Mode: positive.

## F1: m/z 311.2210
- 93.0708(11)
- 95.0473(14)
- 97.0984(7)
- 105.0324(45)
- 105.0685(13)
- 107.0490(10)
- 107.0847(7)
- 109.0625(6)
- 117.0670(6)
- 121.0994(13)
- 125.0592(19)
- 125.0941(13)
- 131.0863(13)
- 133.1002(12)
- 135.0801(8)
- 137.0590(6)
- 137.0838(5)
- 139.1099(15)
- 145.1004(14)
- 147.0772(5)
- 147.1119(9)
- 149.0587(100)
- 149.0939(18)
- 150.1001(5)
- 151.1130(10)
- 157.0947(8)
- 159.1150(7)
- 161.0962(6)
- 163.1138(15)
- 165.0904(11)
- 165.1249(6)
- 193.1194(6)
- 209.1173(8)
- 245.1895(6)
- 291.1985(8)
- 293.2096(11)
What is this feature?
Tentative composition C18H31O4+. Eluted at 4.9 min.
Assigned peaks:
- 93.0708 = C7H9+
- 105.0324 = C7H5O+
- 105.0685 = C8H9+
- 107.0490 = C7H7O+
- 107.0847 = C8H11+
- 125.0592 = C7H9O2+ (C11H22O2 lost)
- 131.0863 = C10H11+ (C8H20O4 lost)
- 133.1002 = C10H13+ (C8H18O4 lost)
- 135.0801 = C9H11O+ (C9H20O3 lost)
- 137.0590 = C8H9O2+ (C10H22O2 lost)
- 145.1004 = C11H13+ (C7H18O4 lost)
- 149.0587 = C9H9O2+ (C9H22O2 lost)
- 151.1130 = C10H15O+ (C8H16O3 lost)
- 161.0962 = C11H13O+ (C7H18O3 lost)
- 163.1138 = C11H15O+ (C7H16O3 lost)
- 165.0904 = C10H13O2+ (C8H18O2 lost)
- 209.1173 = C12H17O3+ (C6H14O lost)
- 245.1895 = C17H25O+ (CH6O3 lost)
- 293.2096 = C18H29O3+ (H2O lost)

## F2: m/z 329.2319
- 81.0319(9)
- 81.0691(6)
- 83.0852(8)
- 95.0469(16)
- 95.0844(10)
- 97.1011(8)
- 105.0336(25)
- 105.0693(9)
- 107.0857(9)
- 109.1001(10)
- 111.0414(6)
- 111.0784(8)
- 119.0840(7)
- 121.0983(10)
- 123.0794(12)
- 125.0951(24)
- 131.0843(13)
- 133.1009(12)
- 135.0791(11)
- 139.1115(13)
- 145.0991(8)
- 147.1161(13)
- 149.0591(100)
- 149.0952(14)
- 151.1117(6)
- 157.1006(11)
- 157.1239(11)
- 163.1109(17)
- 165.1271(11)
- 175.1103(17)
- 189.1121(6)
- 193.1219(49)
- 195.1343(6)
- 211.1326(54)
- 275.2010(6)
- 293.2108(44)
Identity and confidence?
A weak lead: FA 18:2;O3, C18H32O5, [M+H]+. Eluted at 5.0 min.
Assigned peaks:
- 81.0319 = C5H5O+
- 81.0691 = C6H9+
- 83.0852 = C6H11+
- 95.0844 = C7H11+
- 97.1011 = C7H13+
- 105.0336 = C7H5O+
- 105.0693 = C8H9+
- 107.0857 = C8H11+
- 109.1001 = C8H13+
- 119.0840 = C9H11+
- 123.0794 = C8H11O+
- 125.0951 = C8H13O+
- 131.0843 = C10H11+ (C8H22O5 lost)
- 133.1009 = C10H13+ (C8H20O5 lost)
- 135.0791 = C9H11O+ (C9H22O4 lost)
- 139.1115 = C9H15O+ (C9H18O4 lost)
- 147.1161 = C11H15+ (C7H18O5 lost)
- 149.0591 = C9H9O2+ (C9H24O3 lost)
- 149.0952 = C10H13O+ (C8H20O4 lost)
- 151.1117 = C10H15O+ (C8H18O4 lost)
- 157.1006 = C12H13+ (C6H20O5 lost)
- 157.1239 = C9H17O2+ (C9H16O3 lost)
- 163.1109 = C11H15O+ (C7H18O4 lost)
- 165.1271 = C11H17O+ (C7H16O4 lost)
- 175.1103 = C12H15O+ (C6H18O4 lost)
- 189.1121 = C9H17O4+ (C9H16O lost)
- 211.1326 = C12H19O3+ (C6H14O2 lost)
- 275.2010 = C18H27O2+ (3 H2O lost)
- 293.2108 = C18H29O3+ (2 H2O lost)

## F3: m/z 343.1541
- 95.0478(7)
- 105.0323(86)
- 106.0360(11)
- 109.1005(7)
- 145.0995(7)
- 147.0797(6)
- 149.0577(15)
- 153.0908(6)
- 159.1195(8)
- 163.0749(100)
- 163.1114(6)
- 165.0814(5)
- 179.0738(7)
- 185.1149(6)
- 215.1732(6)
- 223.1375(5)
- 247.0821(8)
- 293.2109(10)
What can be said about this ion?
[M+H]+ of C20H22O5; probably Di(propylene glycol) dibenzoate, CC(COCC(C)OC(=O)c1ccccc1)OC(=O)c1ccccc1 or a near isomer. Class: Benzene and substituted derivatives. Eluted at 5.1 min.
Assigned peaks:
- 95.0478 = C6H7O+
- 105.0323 = C7H5O+
- 109.1005 = C8H13+
- 145.0995 = C11H13+ (C9H10O5 lost)
- 147.0797 = C10H11O+ (C10H12O4 lost)
- 153.0908 = C9H13O2+ (C11H10O3 lost)
- 163.0749 = C10H11O2+ (C10H12O3 lost)
- 163.1114 = C11H15O+ (C9H8O4 lost)
Possible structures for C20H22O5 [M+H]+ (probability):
- 0.29 Di(propylene glycol) dibenzoate, CC(COCC(C)OC(=O)c1ccccc1)OC(=O)c1ccccc1
- 0.15 2-(2-benzoyloxypropoxy)propyl benzoate, CC(COC(=O)c1ccccc1)OCC(C)OC(=O)c1ccccc1
- 0.11 3-(3-benzoyloxypropoxy)propyl benzoate, O=C(OCCCOCCCOC(=O)c1ccccc1)c1ccccc1
- 0.06 2-(1-benzoyloxypropan-2-yloxy)propyl benzoate, CC(COC(=O)c1ccccc1)OC(C)COC(=O)c1ccccc1
- 0.39 other

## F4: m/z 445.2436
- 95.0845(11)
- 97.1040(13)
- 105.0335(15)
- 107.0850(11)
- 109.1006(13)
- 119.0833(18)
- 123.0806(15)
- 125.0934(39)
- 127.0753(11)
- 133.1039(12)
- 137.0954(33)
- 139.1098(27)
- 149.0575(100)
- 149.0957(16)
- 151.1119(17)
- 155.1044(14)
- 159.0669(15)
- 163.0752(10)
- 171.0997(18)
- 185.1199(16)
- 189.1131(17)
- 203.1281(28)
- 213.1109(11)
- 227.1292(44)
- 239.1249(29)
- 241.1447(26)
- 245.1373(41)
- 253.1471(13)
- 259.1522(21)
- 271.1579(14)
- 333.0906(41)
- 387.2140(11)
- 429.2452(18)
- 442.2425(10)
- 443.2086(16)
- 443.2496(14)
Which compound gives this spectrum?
Tentative composition C20H38NaO9+. Another ion of the same compound would help confirm this. Eluted at 5.1 min.
Assigned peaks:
- 105.0335 = C7H5O+
- 123.0806 = C8H11O+
- 125.0934 = C6H14NaO+
- 127.0753 = C7H11O2+
- 139.1098 = C7H16NaO+
- 149.0575 = C7H10NaO2+
- 151.1119 = C10H15O+
- 155.1044 = C7H16NaO2+
- 159.0669 = C7H11O4+
- 163.0752 = C10H11O2+
- 171.0997 = C7H16NaO3+
- 189.1131 = C9H17O4+
- 203.1281 = C10H19O4+
- 227.1292 = C12H19O4+
- 239.1249 = C11H20NaO4+
- 241.1447 = C13H21O4+

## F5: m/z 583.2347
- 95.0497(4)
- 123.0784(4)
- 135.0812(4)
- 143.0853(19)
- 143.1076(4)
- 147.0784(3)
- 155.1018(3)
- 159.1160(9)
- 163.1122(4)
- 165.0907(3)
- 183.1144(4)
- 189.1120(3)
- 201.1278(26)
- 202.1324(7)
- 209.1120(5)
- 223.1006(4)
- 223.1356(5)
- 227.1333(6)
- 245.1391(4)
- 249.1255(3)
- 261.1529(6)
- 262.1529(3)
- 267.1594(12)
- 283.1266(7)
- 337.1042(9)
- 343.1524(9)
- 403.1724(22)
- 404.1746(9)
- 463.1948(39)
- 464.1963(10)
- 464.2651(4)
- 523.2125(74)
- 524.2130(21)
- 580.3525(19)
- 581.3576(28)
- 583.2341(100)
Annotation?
Tentative composition C26H40NaO13+. Eluted at 5.1 min.
Assigned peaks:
- 95.0497 = C6H7O+
- 123.0784 = C6H12NaO+
- 135.0812 = C9H11O+
- 143.1076 = C8H15O2+
- 147.0784 = C8H12NaO+
- 163.1122 = C11H15O+
- 189.1120 = C9H17O4+
- 201.1278 = C14H17O+
- 223.1356 = C13H19O3+
- 343.1524 = C18H24NaO5+
- 403.1724 = C20H28NaO7+ (C6H12O6 lost)
- 523.2125 = C24H36NaO11+ (C2H4O2 lost)
- 583.2341 = C26H40NaO13+ (precursor)

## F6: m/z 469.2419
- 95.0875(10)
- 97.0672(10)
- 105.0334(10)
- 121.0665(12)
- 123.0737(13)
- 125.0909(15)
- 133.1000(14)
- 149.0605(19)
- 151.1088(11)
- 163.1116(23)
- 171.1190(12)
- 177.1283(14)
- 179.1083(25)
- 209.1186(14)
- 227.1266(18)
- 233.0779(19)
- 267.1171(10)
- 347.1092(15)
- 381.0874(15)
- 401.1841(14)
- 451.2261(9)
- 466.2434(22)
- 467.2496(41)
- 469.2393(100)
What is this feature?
Tentative composition C22H38NaO9+. Another ion of the same compound would help confirm this. Eluted at 5.1 min.
Assigned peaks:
- 95.0875 = C7H11+
- 105.0334 = C7H5O+
- 121.0665 = C8H9O+
- 149.0605 = C9H9O2+
- 151.1088 = C8H16NaO+
- 163.1116 = C11H15O+
- 171.1190 = C13H15+
- 177.1283 = C12H17O+
- 179.1083 = C11H15O2+
- 209.1186 = C12H17O3+
- 233.0779 = C11H14NaO4+
- 451.2261 = C22H36NaO8+ (H2O lost)
- 469.2393 = C22H38NaO9+ (precursor)

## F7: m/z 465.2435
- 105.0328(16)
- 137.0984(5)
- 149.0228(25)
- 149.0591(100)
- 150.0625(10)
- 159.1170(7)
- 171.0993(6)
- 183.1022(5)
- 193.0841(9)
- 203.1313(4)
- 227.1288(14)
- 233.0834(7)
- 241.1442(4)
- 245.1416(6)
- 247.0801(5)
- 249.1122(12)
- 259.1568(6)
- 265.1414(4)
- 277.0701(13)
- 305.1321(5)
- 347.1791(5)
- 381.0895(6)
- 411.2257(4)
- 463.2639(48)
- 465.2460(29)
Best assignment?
Tentative composition C23H38NaO8+. Eluted at 5.1 min.
Assigned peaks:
- 159.1170 = C12H15+
- 171.0993 = C7H16NaO3+
- 183.1022 = C10H15O3+
- 227.1288 = C12H19O4+
- 233.0834 = C13H13O4+
- 245.1416 = C12H21O5+
- 259.1568 = C13H23O5+
- 277.0701 = C12H14NaO6+ (C11H24O2 lost)
- 465.2460 = C23H38NaO8+ (precursor)
Possible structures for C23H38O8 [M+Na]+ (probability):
- 0.48 CCCCOCCOCCOCCOCCOCCOCCOC(=O)c1ccccc1
- 0.52 other

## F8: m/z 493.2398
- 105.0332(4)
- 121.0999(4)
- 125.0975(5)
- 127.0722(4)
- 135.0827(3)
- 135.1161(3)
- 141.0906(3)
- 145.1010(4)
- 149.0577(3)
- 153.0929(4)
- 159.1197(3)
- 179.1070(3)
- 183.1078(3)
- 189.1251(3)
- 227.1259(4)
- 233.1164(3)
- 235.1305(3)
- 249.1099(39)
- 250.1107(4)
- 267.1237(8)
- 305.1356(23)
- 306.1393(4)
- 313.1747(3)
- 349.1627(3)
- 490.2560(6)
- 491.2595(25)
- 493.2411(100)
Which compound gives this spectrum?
Likely formula C24H38O9 ([M+Na]+, ion C24H38NaO9+). A better scan would help confirm this. Eluted at 5.2 min.
Assigned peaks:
- 105.0332 = C7H5O+
- 125.0975 = C8H13O+
- 127.0722 = C5H12NaO2+
- 145.1010 = C11H13+
- 149.0577 = C7H10NaO2+
- 153.0929 = C9H13O2+
- 179.1070 = C11H15O2+
- 189.1251 = C11H18NaO+
- 313.1747 = C18H26NaO3+ (C6H12O6 lost)
- 493.2411 = C24H38NaO9+ (precursor)

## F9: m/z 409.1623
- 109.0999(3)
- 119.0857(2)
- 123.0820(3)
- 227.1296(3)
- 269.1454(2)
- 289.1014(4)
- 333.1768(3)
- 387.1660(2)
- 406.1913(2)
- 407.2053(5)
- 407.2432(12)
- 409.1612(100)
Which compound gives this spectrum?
Tentative composition C22H26NaO6+. A better scan would help confirm this. Eluted at 5.3 min.

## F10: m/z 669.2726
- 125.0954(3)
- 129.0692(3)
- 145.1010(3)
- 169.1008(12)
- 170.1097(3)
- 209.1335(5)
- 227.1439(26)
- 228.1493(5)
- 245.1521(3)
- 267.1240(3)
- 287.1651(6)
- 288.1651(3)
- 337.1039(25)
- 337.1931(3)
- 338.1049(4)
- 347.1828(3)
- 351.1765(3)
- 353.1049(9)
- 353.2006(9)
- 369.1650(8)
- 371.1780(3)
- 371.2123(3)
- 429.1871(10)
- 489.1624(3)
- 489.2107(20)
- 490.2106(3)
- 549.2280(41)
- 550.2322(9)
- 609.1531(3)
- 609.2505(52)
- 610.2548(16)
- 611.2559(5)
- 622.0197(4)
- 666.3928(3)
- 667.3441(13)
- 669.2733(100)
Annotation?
Tentative composition C30H46NaO15+. Eluted at 5.4 min.
Assigned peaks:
- 145.1010 = C11H13+
- 209.1335 = C16H17+
- 227.1439 = C16H19O+
- 353.2006 = C19H29O6+
- 369.1650 = C20H26NaO5+
- 429.1871 = C22H30NaO7+
- 489.2107 = C24H34NaO9+ (C6H12O6 lost)
- 609.2505 = C28H42NaO13+ (C2H4O2 lost)
- 669.2733 = C30H46NaO15+ (precursor)

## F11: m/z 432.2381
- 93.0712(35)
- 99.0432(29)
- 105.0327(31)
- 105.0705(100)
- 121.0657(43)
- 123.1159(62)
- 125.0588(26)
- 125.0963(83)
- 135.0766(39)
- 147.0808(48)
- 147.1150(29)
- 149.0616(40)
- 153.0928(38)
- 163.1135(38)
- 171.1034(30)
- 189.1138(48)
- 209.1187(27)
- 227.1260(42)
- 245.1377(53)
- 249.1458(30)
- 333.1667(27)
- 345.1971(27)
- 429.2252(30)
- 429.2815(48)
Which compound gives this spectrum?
Ion formula C24H34NO6+; adduct and structure open. A better scan would help confirm this. Eluted at 5.4 min.
Assigned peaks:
- 93.0712 = C7H9+
- 99.0432 = C5H7O2+
- 105.0327 = C7H5O+
- 105.0705 = C8H9+
- 121.0657 = C8H9O+
- 123.1159 = C9H15+
- 125.0588 = C7H9O2+
- 125.0963 = C8H13O+
- 147.0808 = C10H11O+
- 149.0616 = C9H9O2+
- 153.0928 = C9H13O2+
- 163.1135 = C11H15O+
- 171.1034 = C9H15O3+
- 189.1138 = C9H17O4+
- 209.1187 = C12H17O3+
- 227.1260 = C12H19O4+
- 245.1377 = C12H21O5+ (C12H13NO lost)
- 333.1667 = C19H25O5+ (C5H9NO lost)

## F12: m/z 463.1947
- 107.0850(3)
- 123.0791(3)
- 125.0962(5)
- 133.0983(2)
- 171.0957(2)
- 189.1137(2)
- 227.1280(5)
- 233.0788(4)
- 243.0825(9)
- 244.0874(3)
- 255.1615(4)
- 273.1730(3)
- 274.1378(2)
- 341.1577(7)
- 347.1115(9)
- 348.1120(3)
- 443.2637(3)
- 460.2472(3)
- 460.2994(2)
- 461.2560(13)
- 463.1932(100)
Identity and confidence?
Tentative composition C22H32NaO9+. A better scan would help confirm this. Eluted at 5.4 min.
Assigned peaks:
- 125.0962 = C8H13O+
- 189.1137 = C9H17O4+
- 255.1615 = C14H23O4+
- 273.1730 = C14H25O5+ (C8H7NaO4 lost)
- 347.1115 = C16H20NaO7+ (C6H12O2 lost)
- 463.1932 = C22H32NaO9+ (precursor)

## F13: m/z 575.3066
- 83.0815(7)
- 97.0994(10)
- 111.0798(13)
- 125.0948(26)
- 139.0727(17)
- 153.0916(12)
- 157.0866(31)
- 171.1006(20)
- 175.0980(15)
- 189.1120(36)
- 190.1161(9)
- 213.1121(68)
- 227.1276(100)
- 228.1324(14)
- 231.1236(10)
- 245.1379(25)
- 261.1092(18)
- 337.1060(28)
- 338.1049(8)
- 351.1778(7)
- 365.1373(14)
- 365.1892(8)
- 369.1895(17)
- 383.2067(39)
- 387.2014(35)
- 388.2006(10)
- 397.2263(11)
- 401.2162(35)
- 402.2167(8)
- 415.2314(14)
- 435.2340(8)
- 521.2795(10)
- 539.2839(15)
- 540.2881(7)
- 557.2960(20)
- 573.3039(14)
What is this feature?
Tentative composition C28H47O12+. Eluted at 5.4 min.
Assigned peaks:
- 97.0994 = C7H13+
- 111.0798 = C7H11O+
- 125.0948 = C8H13O+
- 153.0916 = C9H13O2+
- 157.0866 = C8H13O3+
- 171.1006 = C9H15O3+
- 175.0980 = C8H15O4+
- 189.1120 = C9H17O4+
- 213.1121 = C11H17O4+
- 227.1276 = C12H19O4+
- 231.1236 = C11H19O5+
- 245.1379 = C12H21O5+
- 351.1778 = C19H27O6+
- 369.1895 = C19H29O7+
- 383.2067 = C20H31O7+ (C8H16O5 lost)
- 387.2014 = C19H31O8+ (C9H16O4 lost)
- 397.2263 = C21H33O7+ (C7H14O5 lost)
- 401.2162 = C20H33O8+ (C8H14O4 lost)
- 415.2314 = C21H35O8+ (C7H12O4 lost)
- 521.2795 = C28H41O9+ (3 H2O lost)
- 539.2839 = C28H43O10+ (2 H2O lost)
- 557.2960 = C28H45O11+ (H2O lost)

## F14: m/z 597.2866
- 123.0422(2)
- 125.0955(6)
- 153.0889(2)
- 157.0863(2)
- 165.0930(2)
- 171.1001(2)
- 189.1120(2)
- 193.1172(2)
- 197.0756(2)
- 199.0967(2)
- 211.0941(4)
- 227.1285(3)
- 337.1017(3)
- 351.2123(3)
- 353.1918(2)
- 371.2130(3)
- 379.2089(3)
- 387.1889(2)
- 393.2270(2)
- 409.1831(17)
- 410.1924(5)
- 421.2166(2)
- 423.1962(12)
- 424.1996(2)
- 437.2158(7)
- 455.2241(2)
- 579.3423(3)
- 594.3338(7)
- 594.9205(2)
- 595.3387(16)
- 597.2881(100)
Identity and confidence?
Tentative composition C28H46NaO12+. Eluted at 5.5 min.
Assigned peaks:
- 123.0422 = C5H8NaO2+
- 153.0889 = C7H14NaO2+
- 157.0863 = C8H13O3+
- 165.0930 = C10H13O2+
- 189.1120 = C9H17O4+
- 211.0941 = C9H16NaO4+
- 351.2123 = C18H32NaO5+
- 353.1918 = C17H30NaO6+
- 387.1889 = C15H31O11+
- 421.2166 = C21H34NaO7+ (C7H12O5 lost)
- 423.1962 = C20H32NaO8+ (C8H14O4 lost)
- 597.2881 = C28H46NaO12+ (precursor)

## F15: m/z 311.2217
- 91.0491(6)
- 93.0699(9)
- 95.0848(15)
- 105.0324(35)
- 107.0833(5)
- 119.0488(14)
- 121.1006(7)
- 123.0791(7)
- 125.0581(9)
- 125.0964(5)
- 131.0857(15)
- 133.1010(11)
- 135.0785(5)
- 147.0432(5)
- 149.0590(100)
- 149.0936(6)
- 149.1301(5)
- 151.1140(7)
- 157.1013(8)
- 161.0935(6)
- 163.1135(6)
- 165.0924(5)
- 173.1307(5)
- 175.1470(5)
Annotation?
Ion formula C18H31O4+; adduct and structure open. A better scan would help confirm this. Eluted at 5.5 min.
Assigned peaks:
- 93.0699 = C7H9+
- 95.0848 = C7H11+
- 105.0324 = C7H5O+
- 119.0488 = C8H7O+ (C10H24O3 lost)
- 121.1006 = C9H13+ (C9H18O4 lost)
- 123.0791 = C8H11O+ (C10H20O3 lost)
- 125.0581 = C7H9O2+ (C11H22O2 lost)
- 125.0964 = C8H13O+ (C10H18O3 lost)
- 131.0857 = C10H11+ (C8H20O4 lost)
- 133.1010 = C10H13+ (C8H18O4 lost)
- 147.0432 = C9H7O2+ (C9H24O2 lost)
- 149.0590 = C9H9O2+ (C9H22O2 lost)
- 157.1013 = C12H13+ (C6H18O4 lost)
- 163.1135 = C11H15O+ (C7H16O3 lost)
- 165.0924 = C10H13O2+ (C8H18O2 lost)
- 175.1470 = C13H19+ (C5H12O4 lost)

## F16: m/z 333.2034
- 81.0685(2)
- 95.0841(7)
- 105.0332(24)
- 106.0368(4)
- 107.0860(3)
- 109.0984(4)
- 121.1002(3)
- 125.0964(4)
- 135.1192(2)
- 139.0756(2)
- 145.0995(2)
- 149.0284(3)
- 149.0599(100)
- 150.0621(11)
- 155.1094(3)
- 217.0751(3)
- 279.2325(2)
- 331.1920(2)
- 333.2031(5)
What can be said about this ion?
Tentative composition C20H29O4+. A better scan would help confirm this. Eluted at 5.5 min.
Assigned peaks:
- 95.0841 = C7H11+
- 105.0332 = C7H5O+
- 149.0599 = C9H9O2+ (C11H20O2 lost)
- 333.2031 = C20H29O4+ (precursor)

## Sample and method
Species: Homo sapiens
MS platform: maXis
Preparation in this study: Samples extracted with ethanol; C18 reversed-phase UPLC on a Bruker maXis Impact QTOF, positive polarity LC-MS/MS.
Material: skin swab
Method: C18 RP-UPLC maXis Impact positive mode
Clinical group: healthy late preterm infant
MassIVE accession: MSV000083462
